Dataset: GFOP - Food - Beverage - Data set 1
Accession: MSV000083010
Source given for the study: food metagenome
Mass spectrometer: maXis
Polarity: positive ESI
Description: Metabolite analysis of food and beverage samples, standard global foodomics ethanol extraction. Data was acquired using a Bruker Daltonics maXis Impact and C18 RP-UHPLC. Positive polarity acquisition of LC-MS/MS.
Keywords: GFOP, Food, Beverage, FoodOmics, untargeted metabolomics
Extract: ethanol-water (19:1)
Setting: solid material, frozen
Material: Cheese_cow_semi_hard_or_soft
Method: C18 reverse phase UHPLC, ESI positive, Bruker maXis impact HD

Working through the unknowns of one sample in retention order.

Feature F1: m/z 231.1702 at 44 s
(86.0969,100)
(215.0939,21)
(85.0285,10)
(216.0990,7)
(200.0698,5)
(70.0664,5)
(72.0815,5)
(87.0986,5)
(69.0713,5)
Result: [M+H]+ of C11H22N2O3; a weak lead is ValylIsoleucine, CCC(C)C(NC(=O)C(N)C(C)C)C(=O)O or something close to it. Likely class: Carboxylic acids and derivatives. A better scan would help confirm this. Estimated probability 0.58.
Peak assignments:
- 72.0815 C4H10N+
- 85.0285 C4H5O2+
- 86.0969 C5H12N+

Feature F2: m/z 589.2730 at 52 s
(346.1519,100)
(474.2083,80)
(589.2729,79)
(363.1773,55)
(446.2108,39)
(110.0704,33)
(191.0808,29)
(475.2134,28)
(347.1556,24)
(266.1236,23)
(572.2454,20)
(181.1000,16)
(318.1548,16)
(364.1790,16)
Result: C26H37N8O8+; most likely C26H36N8O8 as [M+H]+. No structure assigned. Estimated probability 0.82.
Peak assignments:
- 110.0704 C5H8N3+
- 181.1000 C14H13+
- 191.0808 C10H11N2O2+
- 446.2108 C17H30N6O8+•
- 474.2083 C21H28N7O6+
- 572.2454 C26H34N7O8+ (loss of NH3)
- 589.2729 C26H37N8O8+ precursor
Structure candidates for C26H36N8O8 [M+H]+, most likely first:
- 14% NC(=O)CCC(NC(=O)C(Cc1cnc[nH]1)NC(=O)C1CCCN1C(=O)C1CCC(=O)N1)C(=O)N1CCCC1C(=O)O (in silico)
- 86% none of these

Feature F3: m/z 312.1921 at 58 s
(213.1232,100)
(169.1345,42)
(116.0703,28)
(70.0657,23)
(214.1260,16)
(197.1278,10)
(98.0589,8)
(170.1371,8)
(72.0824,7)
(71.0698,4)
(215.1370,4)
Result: Best ion formula, uncertain: C15H26N3O4+. This spectrum alone may not be enough to confirm it. Estimated probability 0.66.
Peak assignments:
- 70.0657 C4H8N+
- 116.0703 C5H10NO2+
- 197.1278 C10H17N2O2+
- 213.1232 C10H17N2O3+ (loss of C5H9NO)
Structure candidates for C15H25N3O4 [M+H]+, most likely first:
- 48% Val-pro-pro, CC(C)C(N)C(=O)N1CCCC1C(=O)N1CCCC1C(=O)O
- 52% none of these

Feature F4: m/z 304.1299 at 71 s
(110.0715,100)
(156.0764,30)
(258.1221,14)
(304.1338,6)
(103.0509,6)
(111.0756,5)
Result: C15H18N3O4+; most likely C15H17N3O4 as [M+H]+. No structure assigned. Likely class: Carboxylic acids and derivatives. Estimated probability 0.83.
Peak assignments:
- 103.0509 C3H7N2O2+
- 110.0715 C5H8N3+
- 156.0764 C6H10N3O2+
- 258.1221 C14H16N3O2+ (loss of CH2O2)
Structure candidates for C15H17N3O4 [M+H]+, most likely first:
- 10% COc1ccc(CC(=O)NC(Cc2cnc[nH]2)C(=O)O)cc1
- 3% O=C(CCc1ccc(O)cc1)NC(Cc1cnc[nH]1)C(=O)O (in silico)
- 87% none of these

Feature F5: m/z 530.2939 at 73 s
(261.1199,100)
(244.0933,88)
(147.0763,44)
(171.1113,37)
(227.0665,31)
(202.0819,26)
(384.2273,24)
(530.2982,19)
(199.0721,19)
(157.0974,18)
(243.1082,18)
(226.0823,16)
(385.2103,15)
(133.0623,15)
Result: [M+H]+ of C22H39N7O8; a weak lead is CCC(C)C(N)C(=O)NCC(=O)NC(C(=O)NC(CC(N)=O)C(=O)NC(CCC(N)=O)C(=O)O)C(C)C or something close to it. Likely class: Polypeptides. Estimated probability 0.50.
Peak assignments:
- 133.0623 C7H7N3+•
- 147.0763 C5H11N2O3+
- 157.0974 C7H13N2O2+
- 202.0819 C7H12N3O4+
- 261.1199 C9H17N4O5+
- 530.2982 C22H40N7O8+ precursor
Structure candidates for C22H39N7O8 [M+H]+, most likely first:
- 14% CCC(C)C(N)C(=O)NCC(=O)NC(C(=O)NC(CC(N)=O)C(=O)NC(CCC(N)=O)C(=O)O)C(C)C
- 3% CC(C)CC(N)C(=O)NCC(=O)NC(C(=O)NC(CC(N)=O)C(=O)NC(CCC(N)=O)C(=O)O)C(C)C (in silico)
- 83% none of these

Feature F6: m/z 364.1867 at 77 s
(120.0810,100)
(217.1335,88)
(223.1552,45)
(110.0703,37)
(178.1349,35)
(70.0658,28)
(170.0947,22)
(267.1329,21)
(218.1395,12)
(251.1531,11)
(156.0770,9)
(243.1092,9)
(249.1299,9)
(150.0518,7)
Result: [M+H]+ of C18H25N3O5; a weak lead is Pro-Phe-Thr, CC(O)C(NC(=O)C(Cc1ccccc1)NC(=O)C1CCCN1)C(=O)O or something close to it. Estimated probability 0.51.
Peak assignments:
- 70.0658 C4H8N+
- 110.0703 C5H8N3+
- 120.0810 C8H10N+
- 156.0770 C6H10N3O2+
- 178.1349 C12H18O+•
- 217.1335 C13H17N2O+
- 223.1552 C13H21NO2+•
- 251.1531 C17H19N2+
- 267.1329 C13H19N2O4+ (loss of C5H7NO)
Structure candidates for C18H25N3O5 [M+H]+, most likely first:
- 38% Pro-Phe-Thr, CC(O)C(NC(=O)C(Cc1ccccc1)NC(=O)C1CCCN1)C(=O)O
- 62% none of these

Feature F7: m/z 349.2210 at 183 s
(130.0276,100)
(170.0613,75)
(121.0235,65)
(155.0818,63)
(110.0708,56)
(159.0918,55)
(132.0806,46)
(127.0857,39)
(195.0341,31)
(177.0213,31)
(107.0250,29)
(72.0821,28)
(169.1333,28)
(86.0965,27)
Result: By mass alone: 132.0806 C9H10N+, 110.0708 C5H8N3+, 86.0965 C5H12N+. Possible markers: 110.0708 (histidine immonium), 86.0965 (leucine or isoleucine immonium).

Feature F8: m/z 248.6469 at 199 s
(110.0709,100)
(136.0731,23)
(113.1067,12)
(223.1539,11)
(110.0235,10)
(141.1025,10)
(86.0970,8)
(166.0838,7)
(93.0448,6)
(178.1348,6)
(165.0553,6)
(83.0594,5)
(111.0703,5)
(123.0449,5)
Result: Unknown.
